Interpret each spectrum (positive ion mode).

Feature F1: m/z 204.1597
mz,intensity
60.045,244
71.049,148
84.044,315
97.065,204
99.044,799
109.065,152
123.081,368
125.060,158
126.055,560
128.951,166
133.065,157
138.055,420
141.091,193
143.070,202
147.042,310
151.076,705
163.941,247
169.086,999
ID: The ion is C10H22NO3+. This scan alone may not settle the call. Much of the strong signal is not assigned to this ion. Elutes at 1.3 min.

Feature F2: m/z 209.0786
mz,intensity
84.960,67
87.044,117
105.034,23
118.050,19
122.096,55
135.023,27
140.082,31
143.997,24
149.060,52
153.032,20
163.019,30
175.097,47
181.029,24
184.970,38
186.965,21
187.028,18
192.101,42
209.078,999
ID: Ion formula probably C9H14NaO4+. Elutes at 1.0 min.

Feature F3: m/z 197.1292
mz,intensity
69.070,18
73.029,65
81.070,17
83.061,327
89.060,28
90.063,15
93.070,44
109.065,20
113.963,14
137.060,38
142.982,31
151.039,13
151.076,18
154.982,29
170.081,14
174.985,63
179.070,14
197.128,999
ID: Ion formula probably C10H17N2O2+. Confidence 0.56. Elutes at 1.2 min.
Fragment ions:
- 69.070 C5H9+
- 73.029 C3H5O2+
- 81.070 C6H9+
- 83.061 C4H7N2+
- 93.070 C7H9+
- 109.065 C7H9O+
- 137.060 C8H9O2+
- 151.076 C9H11O2+
- 197.128 precursor

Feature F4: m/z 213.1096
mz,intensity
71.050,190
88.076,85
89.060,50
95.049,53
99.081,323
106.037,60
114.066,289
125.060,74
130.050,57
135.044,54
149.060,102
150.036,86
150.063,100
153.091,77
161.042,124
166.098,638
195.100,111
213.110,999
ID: Mass differences fit H2O to 195.100. Fragments with one fitting formula: 89.060 C4H9O2+, 88.076 C4H10NO+. No formula scored well. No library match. Elutes at 1.3 min.

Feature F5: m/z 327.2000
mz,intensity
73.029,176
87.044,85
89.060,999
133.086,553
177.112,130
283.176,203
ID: Tentatively heptaethylene glycol, OCCOCCOCCOCCOCCOCCOCCO (C14H30O8, [M+H]+). Likely class: Organooxygen compounds. Confidence 0.59. Elutes at 1.2 min.
Structure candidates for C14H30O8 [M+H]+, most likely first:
- heptaethylene glycol, OCCOCCOCCOCCOCCOCCOCCO, p=59%
- something else, p=41%
Fragment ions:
- 73.029 C3H5O2+
- 87.044 C4H7O2+
- 89.060 C4H9O2+
- 133.086 C6H13O3+
- 177.112 C8H17O4+
- 283.176 C12H27O7+

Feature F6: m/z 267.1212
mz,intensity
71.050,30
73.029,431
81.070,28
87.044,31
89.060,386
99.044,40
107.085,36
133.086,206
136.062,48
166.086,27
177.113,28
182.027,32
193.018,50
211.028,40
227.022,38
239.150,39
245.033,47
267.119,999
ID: C12H20NaO5+; most likely C12H20O5 as [M+Na]+. No structure assigned. Confidence 0.79. Elutes at 1.0 min.
Fragment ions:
- 71.050 C4H7O+
- 73.029 C3H5O2+
- 81.070 C6H9+
- 87.044 C4H7O2+
- 89.060 C4H9O2+
- 99.044 C5H7O2+
- 107.085 C8H11+
- 133.086 C6H13O3+
- 177.113 C8H17O4+
- 267.119 precursor

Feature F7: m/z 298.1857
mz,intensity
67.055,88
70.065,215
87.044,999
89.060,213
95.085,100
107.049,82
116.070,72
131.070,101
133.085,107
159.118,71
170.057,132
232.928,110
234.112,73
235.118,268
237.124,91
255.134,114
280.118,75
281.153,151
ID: The ion is C12H28NO7+. This scan alone may not settle the call. Confidence 0.95. Elutes at 0.9 min.
Fragment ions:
- 67.055 C5H7+
- 87.044 C4H7O2+
- 89.060 C4H9O2+
- 95.085 C7H11+
- 107.049 C7H7O+
- 131.070 C6H11O3+
- 133.085 C6H13O3+
- 235.118 C10H19O6+

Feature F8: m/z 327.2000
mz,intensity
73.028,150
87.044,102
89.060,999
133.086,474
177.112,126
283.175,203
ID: Tentatively heptaethylene glycol, OCCOCCOCCOCCOCCOCCOCCO (C14H30O8, [M+H]+). Confidence 0.59. Elutes at 1.0 min.
Structure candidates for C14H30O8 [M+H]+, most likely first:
- heptaethylene glycol, OCCOCCOCCOCCOCCOCCOCCO, p=59%
- something else, p=41%
Fragment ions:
- 73.028 C3H5O2+
- 87.044 C4H7O2+
- 89.060 C4H9O2+
- 133.086 C6H13O3+
- 177.112 C8H17O4+
- 283.175 C12H27O7+

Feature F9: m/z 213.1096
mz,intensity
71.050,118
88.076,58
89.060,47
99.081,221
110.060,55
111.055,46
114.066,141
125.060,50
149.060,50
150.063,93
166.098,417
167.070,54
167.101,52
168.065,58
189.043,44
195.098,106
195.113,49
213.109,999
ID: Ion formula probably C9H18NaO4+. This spectrum alone may not be enough to confirm it. Confidence 0.62. Elutes at 0.8 min.
Fragment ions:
- 71.050 C4H7O+
- 89.060 C4H9O2+
- 99.081 C6H11O+
- 125.060 C7H9O2+
- 213.109 precursor

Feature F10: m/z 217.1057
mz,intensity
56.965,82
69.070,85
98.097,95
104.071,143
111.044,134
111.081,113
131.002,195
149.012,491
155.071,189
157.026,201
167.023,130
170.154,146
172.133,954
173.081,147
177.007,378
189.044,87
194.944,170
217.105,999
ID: Ion formula probably C9H14N4NaO+. This scan alone may not settle the call. Much of the strong signal is not assigned to this ion. Elutes at 1.0 min.

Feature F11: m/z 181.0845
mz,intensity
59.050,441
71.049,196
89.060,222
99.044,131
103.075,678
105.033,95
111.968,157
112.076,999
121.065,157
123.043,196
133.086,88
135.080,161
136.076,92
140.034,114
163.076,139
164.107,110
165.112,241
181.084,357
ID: Ion formula probably C10H13O3+. This scan alone may not settle the call. Elutes at 0.9 min.

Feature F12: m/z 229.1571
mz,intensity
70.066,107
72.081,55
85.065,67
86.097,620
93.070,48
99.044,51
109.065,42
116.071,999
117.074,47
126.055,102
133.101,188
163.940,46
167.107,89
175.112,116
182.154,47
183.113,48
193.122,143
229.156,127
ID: C11H21N2O3+; most likely C11H20N2O3 as [M+H]+. No structure assigned. Likely class: Carboxylic acids and derivatives. Confidence 0.87. Elutes at 1.2 min.
Fragment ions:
- 70.066 C4H8N+
- 72.081 C4H10N+
- 85.065 C5H9O+
- 86.097 C5H12N+
- 93.070 C7H9+
- 99.044 C5H7O2+
- 109.065 C7H9O+
- 116.071 C5H10NO2+
- 126.055 C6H8NO2+
- 133.101 C10H13+
- 167.107 C10H15O2+
- 183.113 C9H15N2O2+
- 229.156 precursor

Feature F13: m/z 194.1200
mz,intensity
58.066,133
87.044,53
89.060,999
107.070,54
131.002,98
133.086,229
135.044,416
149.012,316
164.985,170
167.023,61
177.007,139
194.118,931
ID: C11H16NO2+; most likely C11H15NO2 as [M+H]+. No structure assigned. Confidence 0.86. Elutes at 1.1 min.
Fragment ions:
- 58.066 C3H8N+
- 87.044 C4H7O2+
- 135.044 C8H7O2+
- 194.118 precursor

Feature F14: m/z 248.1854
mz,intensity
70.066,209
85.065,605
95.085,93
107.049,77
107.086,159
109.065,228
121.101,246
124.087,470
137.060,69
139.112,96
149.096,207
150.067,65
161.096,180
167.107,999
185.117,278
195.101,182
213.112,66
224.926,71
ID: Ion formula probably C12H26NO4+. Confidence 0.85. Elutes at 1.3 min.
Fragment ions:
- 85.065 C5H9O+
- 95.085 C7H11+
- 107.049 C7H7O+
- 107.086 C8H11+
- 109.065 C7H9O+
- 121.101 C9H13+
- 139.112 C9H15O+
- 149.096 C10H13O+
- 167.107 C10H15O2+
- 185.117 C10H17O3+

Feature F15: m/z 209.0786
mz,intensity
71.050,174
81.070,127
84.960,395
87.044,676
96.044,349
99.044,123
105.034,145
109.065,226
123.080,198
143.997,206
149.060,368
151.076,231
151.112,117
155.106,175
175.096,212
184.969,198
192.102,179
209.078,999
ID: Ion formula probably C9H14NaO4+. This scan alone may not settle the call. Confidence 0.71. Elutes at 1.3 min.
Fragment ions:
- 71.050 C4H7O+
- 81.070 C6H9+
- 87.044 C4H7O2+
- 99.044 C5H7O2+
- 105.034 C7H5O+
- 109.065 C7H9O+
- 123.080 C8H11O+
- 149.060 C9H9O2+
- 151.076 C9H11O2+
- 209.078 precursor

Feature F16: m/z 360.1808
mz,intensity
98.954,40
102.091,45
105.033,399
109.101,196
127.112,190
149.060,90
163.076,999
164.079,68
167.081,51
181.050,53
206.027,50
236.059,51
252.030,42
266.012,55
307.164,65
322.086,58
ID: Tentatively Di(propylene glycol) dibenzoate, CC(COCC(C)OC(=O)c1ccccc1)OC(=O)c1ccccc1 (C20H22O5, [M+NH4]+). Confidence 0.59. Elutes at 1.3 min.
Structure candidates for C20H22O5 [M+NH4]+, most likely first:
- Di(propylene glycol) dibenzoate, CC(COCC(C)OC(=O)c1ccccc1)OC(=O)c1ccccc1, p=59%
- 2-(2-benzoyloxypropoxy)propyl benzoate, CC(COC(=O)c1ccccc1)OCC(C)OC(=O)c1ccccc1, p=14%
- 2-(1-benzoyloxypropan-2-yloxy)propyl benzoate, CC(COC(=O)c1ccccc1)OC(C)COC(=O)c1ccccc1, p=6%
- 3-(3-benzoyloxypropoxy)propyl benzoate, O=C(OCCCOCCCOC(=O)c1ccccc1)c1ccccc1, p=4%
- something else, p=17%
Fragment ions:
- 105.033 C7H5O+
- 109.101 C8H13+
- 127.112 C8H15O+
- 149.060 C9H9O2+
- 163.076 C10H11O2+
- 181.050 C9H9O4+

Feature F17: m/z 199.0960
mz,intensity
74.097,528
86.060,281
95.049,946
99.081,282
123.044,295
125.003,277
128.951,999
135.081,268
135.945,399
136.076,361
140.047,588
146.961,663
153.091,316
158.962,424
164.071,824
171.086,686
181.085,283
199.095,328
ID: C10H15O4+; most likely C10H14O4 as [M+H]+. No structure assigned. Much of the strong signal is not assigned to this ion. Elutes at 1.0 min.

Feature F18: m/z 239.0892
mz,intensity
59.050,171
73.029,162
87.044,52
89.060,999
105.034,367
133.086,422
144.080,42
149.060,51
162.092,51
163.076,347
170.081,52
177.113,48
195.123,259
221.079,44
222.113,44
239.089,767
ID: Fragments with one fitting formula: 89.060 C4H9O2+, 87.044 C4H7O2+, 73.029 C3H5O2+, 59.050 C3H7O+. Possible markers: 89.060 (polyethylene glycol unit). No formula scored well. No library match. Elutes at 0.9 min.

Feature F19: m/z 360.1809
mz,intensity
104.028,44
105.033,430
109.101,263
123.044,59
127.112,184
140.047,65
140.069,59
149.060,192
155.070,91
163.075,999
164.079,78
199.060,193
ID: Tentatively Di(propylene glycol) dibenzoate, CC(COCC(C)OC(=O)c1ccccc1)OC(=O)c1ccccc1 (C20H22O5, [M+NH4]+). Confidence 0.59. Elutes at 1.1 min.
Structure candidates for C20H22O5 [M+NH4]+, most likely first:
- Di(propylene glycol) dibenzoate, CC(COCC(C)OC(=O)c1ccccc1)OC(=O)c1ccccc1, p=59%
- 2-(2-benzoyloxypropoxy)propyl benzoate, CC(COC(=O)c1ccccc1)OCC(C)OC(=O)c1ccccc1, p=14%
- 2-(1-benzoyloxypropan-2-yloxy)propyl benzoate, CC(COC(=O)c1ccccc1)OC(C)COC(=O)c1ccccc1, p=6%
- 3-(3-benzoyloxypropoxy)propyl benzoate, O=C(OCCCOCCCOC(=O)c1ccccc1)c1ccccc1, p=4%
- something else, p=17%
Fragment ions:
- 105.033 C7H5O+
- 109.101 C8H13+
- 123.044 C7H7O2+
- 127.112 C8H15O+
- 149.060 C9H9O2+
- 155.070 C8H11O3+
- 163.075 C10H11O2+
- 199.060 C9H11O5+

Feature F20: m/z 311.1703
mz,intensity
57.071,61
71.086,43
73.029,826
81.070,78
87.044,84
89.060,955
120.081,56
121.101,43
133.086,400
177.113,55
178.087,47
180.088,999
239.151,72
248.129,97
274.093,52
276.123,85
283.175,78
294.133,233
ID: Ion formula probably C13H27O8+. Confidence 0.83. Elutes at 0.8 min.
Fragment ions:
- 57.071 C4H9+
- 71.086 C5H11+
- 73.029 C3H5O2+
- 81.070 C6H9+
- 87.044 C4H7O2+
- 89.060 C4H9O2+
- 121.101 C9H13+
- 133.086 C6H13O3+
- 177.113 C8H17O4+
- 239.151 C10H23O6+
- 283.175 C12H27O7+

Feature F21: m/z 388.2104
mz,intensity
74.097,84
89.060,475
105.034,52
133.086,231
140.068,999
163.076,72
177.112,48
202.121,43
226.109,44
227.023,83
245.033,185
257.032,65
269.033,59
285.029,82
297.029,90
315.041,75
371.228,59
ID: Ion formula probably C22H30NO5+. This scan alone may not settle the call. Much of the strong signal is not assigned to this ion. Elutes at 1.0 min.

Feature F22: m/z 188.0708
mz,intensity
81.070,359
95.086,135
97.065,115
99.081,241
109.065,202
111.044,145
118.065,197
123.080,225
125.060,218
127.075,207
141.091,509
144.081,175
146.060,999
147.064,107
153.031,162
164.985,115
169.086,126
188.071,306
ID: The ion is C11H10NO2+. Elutes at 1.0 min.

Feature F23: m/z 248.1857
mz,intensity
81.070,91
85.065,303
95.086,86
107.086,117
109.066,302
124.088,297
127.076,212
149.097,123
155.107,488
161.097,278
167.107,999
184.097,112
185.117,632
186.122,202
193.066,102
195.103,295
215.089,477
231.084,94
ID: C12H26NO4+; most likely C12H22O4 as [M+NH4]+. No structure assigned. Confidence 0.74. Elutes at 0.9 min.
Fragment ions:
- 81.070 C6H9+
- 85.065 C5H9O+
- 95.086 C7H11+
- 107.086 C8H11+
- 109.066 C7H9O+
- 127.076 C7H11O2+
- 149.097 C10H13O+
- 155.107 C9H15O2+
- 167.107 C10H15O2+
- 185.117 C10H17O3+

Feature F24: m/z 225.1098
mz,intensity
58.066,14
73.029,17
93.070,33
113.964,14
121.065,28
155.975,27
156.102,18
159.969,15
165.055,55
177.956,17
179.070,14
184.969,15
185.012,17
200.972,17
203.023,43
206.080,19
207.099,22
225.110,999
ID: Mass differences fit H2O to 207.099. Fragments with one fitting formula: 73.029 C3H5O2+, 58.066 C3H8N+. No formula scored well. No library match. Elutes at 0.9 min.

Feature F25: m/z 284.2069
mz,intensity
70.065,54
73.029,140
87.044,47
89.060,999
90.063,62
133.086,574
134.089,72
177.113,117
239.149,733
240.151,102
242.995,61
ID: Tentatively 3,6,9,12,15-Pentaoxaheptadecan-1-ol, CCOCCOCCOCCOCCOCCO (C12H26O6, [M+NH4]+). Confidence 0.54. Elutes at 1.0 min.
Structure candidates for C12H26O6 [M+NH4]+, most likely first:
- 3,6,9,12,15-Pentaoxaheptadecan-1-ol, CCOCCOCCOCCOCCOCCO, p=54%
- something else, p=46%
Fragment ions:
- 73.029 C3H5O2+
- 87.044 C4H7O2+
- 89.060 C4H9O2+
- 133.086 C6H13O3+
- 239.149 C10H23O6+

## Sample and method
Source: Homo sapiens
Acquired on: Q Exactive
Run details: material: feces; method: C18 reverse phase, positive ESI, Q Exactive; extract: ethanol-water (9:1); time: day 5
Tags: SEED, untargeted metabolomics, fecal
Repository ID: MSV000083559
